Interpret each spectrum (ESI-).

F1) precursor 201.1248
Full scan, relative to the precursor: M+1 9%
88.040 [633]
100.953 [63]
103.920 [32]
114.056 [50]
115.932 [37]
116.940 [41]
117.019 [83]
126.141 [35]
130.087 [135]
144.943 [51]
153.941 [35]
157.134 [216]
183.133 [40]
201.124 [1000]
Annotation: Ion formula probably C9H17N2O3-. May be an in-source fragment. (p = 0.68). Eluted at 1.7 min. CE 30.
Peak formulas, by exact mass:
  88.040 C3H6NO2-
  114.056 C5H8NO2- (loss of C4H9NO)
  130.087 C6H12NO2- (loss of C3H5NO)
  157.134 C8H17N2O- (loss of CO2)
  201.124 C9H17N2O3- (precursor)

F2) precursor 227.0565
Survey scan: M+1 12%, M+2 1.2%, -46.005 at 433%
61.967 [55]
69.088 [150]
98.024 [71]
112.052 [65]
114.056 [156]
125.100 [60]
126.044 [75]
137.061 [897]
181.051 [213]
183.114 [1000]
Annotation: The ion is C10H11O6-. Eluted at 4.9 min. CE 30.

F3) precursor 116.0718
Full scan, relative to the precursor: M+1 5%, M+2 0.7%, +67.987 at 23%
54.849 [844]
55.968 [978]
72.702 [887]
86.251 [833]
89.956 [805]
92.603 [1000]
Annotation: Ion formula probably C5H10NO2-. May be an in-source fragment. Some main peaks are unassigned, so the spectrum may be mixed. Eluted at 3.7 min. CE 30.

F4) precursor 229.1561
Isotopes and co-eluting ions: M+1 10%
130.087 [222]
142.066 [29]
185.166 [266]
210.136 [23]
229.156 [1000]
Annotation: Likely formula C11H22N2O3 ([M-H]-, ion C11H21N2O3-). (p = 0.90). Eluted at 4.8 min. CE 30.
Candidates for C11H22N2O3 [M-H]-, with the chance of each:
  Valylleucine, CC(C)CC(NC(=O)C(N)C(C)C)C(=O)O: 42%
  2-(5-aminopentanoylamino)-4-methylpentanoic acid, CC(C)CC(NC(=O)CCCCN)C(=O)O: 18%
  other: 40%
Peak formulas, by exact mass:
  130.087 C6H12NO2- (loss of C5H9NO)
  185.166 C10H21N2O- (loss of CO2)
  229.156 C11H21N2O3- (precursor)

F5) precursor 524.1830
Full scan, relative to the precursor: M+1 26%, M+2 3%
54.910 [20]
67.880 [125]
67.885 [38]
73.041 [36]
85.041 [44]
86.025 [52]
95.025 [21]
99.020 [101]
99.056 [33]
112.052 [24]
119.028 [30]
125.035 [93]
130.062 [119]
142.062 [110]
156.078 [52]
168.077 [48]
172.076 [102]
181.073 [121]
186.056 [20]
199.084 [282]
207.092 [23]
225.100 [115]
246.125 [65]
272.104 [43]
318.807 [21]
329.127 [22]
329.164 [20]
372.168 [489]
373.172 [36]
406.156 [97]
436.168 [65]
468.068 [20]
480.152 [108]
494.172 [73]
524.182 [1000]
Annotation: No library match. No confident formula. Losses from the precursor: CH2O to 494.172. Eluted at 5.1 min. CE 30.

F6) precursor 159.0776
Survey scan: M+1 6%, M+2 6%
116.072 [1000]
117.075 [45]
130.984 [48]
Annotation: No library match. Formula candidates: C6H11N2O3-, score 0.63. The first would be C6H12N2O3 as [M-H]-. Losses from the precursor: HNCO to 116.072. Eluted at 3.8 min. CE 30.

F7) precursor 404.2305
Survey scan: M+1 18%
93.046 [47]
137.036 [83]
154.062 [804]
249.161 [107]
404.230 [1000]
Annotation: Ion formula probably C20H30N5O4-. (p = 0.79). Eluted at 4.5 min. CE 30.
Peak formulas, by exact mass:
  93.046 C5H5N2-
  137.036 C6H5N2O2-
  154.062 C6H8N3O2-
  249.161 C14H21N2O2-
  404.230 C20H30N5O4- (precursor)

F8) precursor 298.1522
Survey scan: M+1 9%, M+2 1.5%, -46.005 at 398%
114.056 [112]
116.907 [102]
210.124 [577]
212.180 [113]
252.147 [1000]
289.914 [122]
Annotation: Ion formula probably C12H20N5O4-. (p = 0.51). Eluted at 1.8 min. CE 30.
Peak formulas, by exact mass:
  114.056 C5H8NO2-
  210.124 C10H16N3O2- (loss of C2H4N2O2)
  252.147 C11H18N5O2- (loss of CH2O2)

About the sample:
Instrument: Thermo Scientific Q Exactive Plus
